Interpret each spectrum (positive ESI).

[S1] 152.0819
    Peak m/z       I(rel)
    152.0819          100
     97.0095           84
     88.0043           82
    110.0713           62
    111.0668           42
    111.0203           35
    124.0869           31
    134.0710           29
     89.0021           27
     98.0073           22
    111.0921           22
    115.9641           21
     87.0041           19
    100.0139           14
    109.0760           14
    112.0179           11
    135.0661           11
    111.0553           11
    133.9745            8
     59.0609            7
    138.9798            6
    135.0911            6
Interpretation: Tentative composition C7H10N3O+. It comes off at 3.1 min.

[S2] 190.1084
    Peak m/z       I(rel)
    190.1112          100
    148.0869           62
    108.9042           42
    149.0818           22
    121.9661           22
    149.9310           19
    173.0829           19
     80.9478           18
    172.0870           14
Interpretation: Neutral losses: NH3 to 173.0829. Fragments with one fitting formula: 148.0869 C8H10N3+. No confident formula. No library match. It comes off at 3.1 min.

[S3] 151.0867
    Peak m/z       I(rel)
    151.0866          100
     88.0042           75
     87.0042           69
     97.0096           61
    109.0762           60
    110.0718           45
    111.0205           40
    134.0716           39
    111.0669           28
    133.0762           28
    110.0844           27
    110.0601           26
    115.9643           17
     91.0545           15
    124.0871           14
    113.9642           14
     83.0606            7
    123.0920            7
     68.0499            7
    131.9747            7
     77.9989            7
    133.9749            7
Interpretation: Tentative composition C8H11N2O+. It comes off at 3.1 min.

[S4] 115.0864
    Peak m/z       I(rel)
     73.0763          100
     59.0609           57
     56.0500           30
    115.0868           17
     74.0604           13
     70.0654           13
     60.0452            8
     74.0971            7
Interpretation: Ion C5H11N2O+, likely [M+H]+ of C5H10N2O; structure open. It comes off at 3.1 min.
Ranked candidates for C5H10N2O [M+H]+: N-(1-aminopropylidene)acetamide, CCC(N)=NC(C)=O, p=6%; N-ethanimidoyl-N-methylacetamide, CC(=N)N(C)C(C)=O, p=5%; something else, p=89%
Annotated peaks: m/z 115.0868 C5H11N2O+ precursor; m/z 74.0604 C3H8NO+ loss of C2H3N; m/z 73.0763 C3H9N2+ loss of C2H2O; m/z 70.0654 C4H8N+ loss of CH3NO; m/z 60.0452 C2H6NO+ loss of C3H5N; m/z 59.0609 C2H7N2+ loss of C3H4O; m/z 56.0500 C3H6N+ loss of C2H5NO

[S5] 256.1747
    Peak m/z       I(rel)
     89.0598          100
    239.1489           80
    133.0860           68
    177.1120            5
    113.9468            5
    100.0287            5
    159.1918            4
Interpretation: [M+NH4]+ of C10H22O6; probably pentaethylene glycol, OCCOCCOCCOCCOCCO or a near isomer. It comes off at 3.1 min.
Ranked candidates for C10H22O6 [M+NH4]+: pentaethylene glycol, OCCOCCOCCOCCOCCO, p=45%; something else, p=55%
Annotated peaks: m/z 239.1489 C10H23O6+ loss of NH3; m/z 177.1120 C8H17O4+ loss of C2H9NO2; m/z 133.0860 C6H13O3+; m/z 89.0598 C4H9O2+

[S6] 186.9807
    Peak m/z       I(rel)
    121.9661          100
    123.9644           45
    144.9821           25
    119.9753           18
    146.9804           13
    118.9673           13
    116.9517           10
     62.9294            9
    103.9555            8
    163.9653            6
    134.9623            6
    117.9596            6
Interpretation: Likely inorganic or metal-containing ion. It comes off at 3.2 min.

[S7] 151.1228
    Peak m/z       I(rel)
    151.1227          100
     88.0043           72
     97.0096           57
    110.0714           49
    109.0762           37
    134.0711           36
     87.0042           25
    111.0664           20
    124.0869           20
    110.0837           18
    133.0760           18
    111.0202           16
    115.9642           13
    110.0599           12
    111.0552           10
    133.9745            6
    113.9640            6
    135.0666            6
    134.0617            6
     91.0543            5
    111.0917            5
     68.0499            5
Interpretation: Tentative composition C9H15N2+. The call may need more than this one scan. It comes off at 3.2 min.

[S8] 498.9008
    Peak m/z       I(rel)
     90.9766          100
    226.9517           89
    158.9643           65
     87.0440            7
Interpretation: Probably not a sample metabolite as such: salt cluster ion, C7H3O10F6Na6+. It comes off at 3.2 min.

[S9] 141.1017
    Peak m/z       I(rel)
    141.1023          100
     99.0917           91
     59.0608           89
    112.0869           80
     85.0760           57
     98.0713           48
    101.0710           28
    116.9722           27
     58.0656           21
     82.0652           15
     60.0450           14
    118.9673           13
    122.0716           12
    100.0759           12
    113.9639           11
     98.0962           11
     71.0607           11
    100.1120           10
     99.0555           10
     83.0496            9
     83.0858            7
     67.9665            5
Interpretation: Ion C7H13N2O+, likely [M+H]+ of C7H12N2O; structure open. It comes off at 3.2 min.
Annotated peaks: m/z 141.1023 C7H13N2O+ precursor; m/z 101.0710 C4H9N2O+ loss of C3H4; m/z 100.0759 C5H10NO+ loss of C2H3N; m/z 99.0917 C5H11N2+ loss of C2H2O; m/z 99.0555 C4H7N2O+ loss of C3H6; m/z 98.0962 C6H12N+ loss of HNCO; m/z 85.0760 C4H9N2+ loss of C3H4O; m/z 83.0858 C6H11+ loss of CH2N2O; m/z 83.0496 C5H7O+ loss of C2H6N2; m/z 82.0652 C5H8N+ loss of C2H5NO; m/z 71.0607 C3H7N2+ loss of C4H6O; m/z 60.0450 C2H6NO+ loss of C5H7N; m/z 59.0608 C2H7N2+ loss of C5H6O; m/z 58.0656 C3H8N+ loss of C4H5NO

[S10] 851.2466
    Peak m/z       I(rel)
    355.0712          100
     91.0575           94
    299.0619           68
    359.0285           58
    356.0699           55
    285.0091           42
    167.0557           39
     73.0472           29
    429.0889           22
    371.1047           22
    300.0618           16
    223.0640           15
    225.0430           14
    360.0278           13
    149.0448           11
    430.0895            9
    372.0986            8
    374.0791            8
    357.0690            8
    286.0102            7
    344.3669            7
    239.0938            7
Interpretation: Likely siloxane background ion. It comes off at 3.2 min.

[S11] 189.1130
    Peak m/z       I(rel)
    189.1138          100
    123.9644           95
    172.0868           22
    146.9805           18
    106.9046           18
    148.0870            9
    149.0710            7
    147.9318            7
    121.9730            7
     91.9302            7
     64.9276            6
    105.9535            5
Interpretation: Tentative composition C10H13N4+. This scan alone may not settle the call. It comes off at 3.2 min.

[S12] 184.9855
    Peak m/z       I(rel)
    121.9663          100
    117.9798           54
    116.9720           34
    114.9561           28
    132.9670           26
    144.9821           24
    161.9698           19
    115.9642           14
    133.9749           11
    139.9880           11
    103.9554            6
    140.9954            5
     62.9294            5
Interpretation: Likely inorganic or metal-containing ion. It comes off at 3.4 min.

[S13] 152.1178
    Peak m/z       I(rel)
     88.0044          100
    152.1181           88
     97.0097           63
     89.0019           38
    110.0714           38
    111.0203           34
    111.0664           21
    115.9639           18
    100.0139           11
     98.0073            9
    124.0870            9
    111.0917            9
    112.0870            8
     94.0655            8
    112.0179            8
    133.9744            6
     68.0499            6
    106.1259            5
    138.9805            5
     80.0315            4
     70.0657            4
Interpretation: Tentative composition C8H14N3+. The call may need more than this one scan. Some main peaks are unassigned, so the spectrum may be mixed. It comes off at 3.4 min.

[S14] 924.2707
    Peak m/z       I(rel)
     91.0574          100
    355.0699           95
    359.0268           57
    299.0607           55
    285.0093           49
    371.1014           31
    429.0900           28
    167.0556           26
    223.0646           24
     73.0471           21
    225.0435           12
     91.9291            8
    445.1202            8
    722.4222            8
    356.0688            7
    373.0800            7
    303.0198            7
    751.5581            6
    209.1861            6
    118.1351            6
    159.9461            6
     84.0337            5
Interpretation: Likely siloxane background ion. It comes off at 3.5 min.

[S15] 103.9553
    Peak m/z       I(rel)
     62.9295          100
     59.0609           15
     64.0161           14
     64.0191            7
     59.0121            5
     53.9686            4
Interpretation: No confident formula. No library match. It comes off at 3.6 min.

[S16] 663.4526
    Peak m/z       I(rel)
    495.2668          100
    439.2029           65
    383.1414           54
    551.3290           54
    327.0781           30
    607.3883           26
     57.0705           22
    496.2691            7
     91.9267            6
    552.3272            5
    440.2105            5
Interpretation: [M+H]+ of C42H63O4P, probably Tris(2,4-di-tert-butylphenyl)phosphate, CC(C)(C)c1ccc(OP(=O)(Oc2ccc(C(C)(C)C)cc2C(C)(C)C)Oc2ccc(C(C)(C)C)cc2C(C)(C)C)c(C(C)(C)C)c1. It comes off at 3.7 min.
Ranked candidates for C42H63O4P [M+H]+: Tris(2,4-di-tert-butylphenyl)phosphate, CC(C)(C)c1ccc(OP(=O)(Oc2ccc(C(C)(C)C)cc2C(C)(C)C)Oc2ccc(C(C)(C)C)cc2C(C)(C)C)c(C(C)(C)C)c1, p=81%; something else, p=19%
Annotated peaks: m/z 607.3883 C38H56O4P+ loss of C4H8; m/z 551.3290 C34H48O4P+; m/z 495.2668 C30H40O4P+; m/z 439.2029 C26H32O4P+; m/z 383.1414 C22H24O4P+; m/z 327.0781 C18H16O4P+; m/z 57.0705 C4H9+

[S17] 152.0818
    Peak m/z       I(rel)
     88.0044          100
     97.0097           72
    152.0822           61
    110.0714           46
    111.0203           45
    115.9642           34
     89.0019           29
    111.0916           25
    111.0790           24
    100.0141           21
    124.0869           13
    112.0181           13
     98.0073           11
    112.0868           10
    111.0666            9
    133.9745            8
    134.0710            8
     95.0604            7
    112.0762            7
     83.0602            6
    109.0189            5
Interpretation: Tentative composition C7H10N3O+. It comes off at 3.8 min.

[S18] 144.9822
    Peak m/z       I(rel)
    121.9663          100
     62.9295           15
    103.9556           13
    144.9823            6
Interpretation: Likely inorganic or metal-containing ion. It comes off at 3.8 min.

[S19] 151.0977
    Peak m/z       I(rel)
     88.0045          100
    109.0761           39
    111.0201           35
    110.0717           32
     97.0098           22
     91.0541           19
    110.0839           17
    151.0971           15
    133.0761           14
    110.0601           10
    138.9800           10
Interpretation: Tentative composition C7H11N4+. The call may need more than this one scan. It comes off at 3.9 min.

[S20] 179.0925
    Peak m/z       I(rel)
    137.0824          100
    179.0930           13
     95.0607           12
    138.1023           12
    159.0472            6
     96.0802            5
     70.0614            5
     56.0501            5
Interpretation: Ion C8H11N4O+, likely [M+H]+ of C8H10N4O; structure open. It comes off at 4.0 min.
Ranked candidates for C8H10N4O [M+H]+: Cc1nc(N)nc2c1CCC(=O)N2, p=12%; something else, p=88%
Annotated peaks: m/z 179.0930 C8H11N4O+ precursor; m/z 137.0824 C6H9N4+ loss of C2H2O; m/z 96.0802 C6H10N+ loss of C2HN3O; m/z 95.0607 C5H7N2+ loss of C3H4N2O; m/z 56.0501 C3H6N+

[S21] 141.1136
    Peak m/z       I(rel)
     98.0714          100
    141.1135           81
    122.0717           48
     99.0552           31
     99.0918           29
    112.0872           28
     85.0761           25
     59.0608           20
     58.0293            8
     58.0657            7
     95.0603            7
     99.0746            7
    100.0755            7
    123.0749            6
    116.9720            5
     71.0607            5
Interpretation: Tentatively Methenamine, C1N2CN3CN1CN(C2)C3 (C6H12N4, [M+H]+). It comes off at 4.0 min.
Ranked candidates for C6H12N4 [M+H]+: Methenamine, C1N2CN3CN1CN(C2)C3, p=52%; 1,3,5,7-tetrazatricyclo[5.1.1.13,5]decane, C1N2CN1CN1CN(C1)C2, p=12%; 1,3,5-triazatricyclo[3.3.1.03,7]nonan-7-amine, NC12CN3CN(CN1C3)C2, p=6%; 1,2,3,4,5,6,7,8-octahydropyrazino[2,3-b]pyrazine, C1CNC2=C(N1)NCCN2, p=4%; something else, p=26%
Annotated peaks: m/z 141.1135 C6H13N4+ precursor; m/z 112.0872 C5H10N3+ loss of CH3N; m/z 99.0918 C5H11N2+ loss of CH2N2; m/z 98.0714 C4H8N3+ loss of C2H5N; m/z 95.0603 C5H7N2+ loss of CH6N2; m/z 85.0761 C4H9N2+ loss of C2H4N2; m/z 71.0607 C3H7N2+ loss of C3H6N2; m/z 59.0608 C2H7N2+ loss of C4H6N2; m/z 58.0657 C3H8N+ loss of C3H5N3

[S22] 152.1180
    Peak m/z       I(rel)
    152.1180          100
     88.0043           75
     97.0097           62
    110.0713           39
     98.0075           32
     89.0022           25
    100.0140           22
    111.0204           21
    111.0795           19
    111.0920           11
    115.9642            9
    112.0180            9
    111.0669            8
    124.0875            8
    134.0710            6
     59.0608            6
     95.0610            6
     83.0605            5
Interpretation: Tentative composition C8H14N3+. The call may need more than this one scan. It comes off at 4.2 min.

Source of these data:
Sample origin: Rattus norvegicus
MS platform: maXis
Sample: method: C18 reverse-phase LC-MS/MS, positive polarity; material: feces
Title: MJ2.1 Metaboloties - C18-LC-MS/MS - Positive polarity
Tags: MJ2.1 metabolites
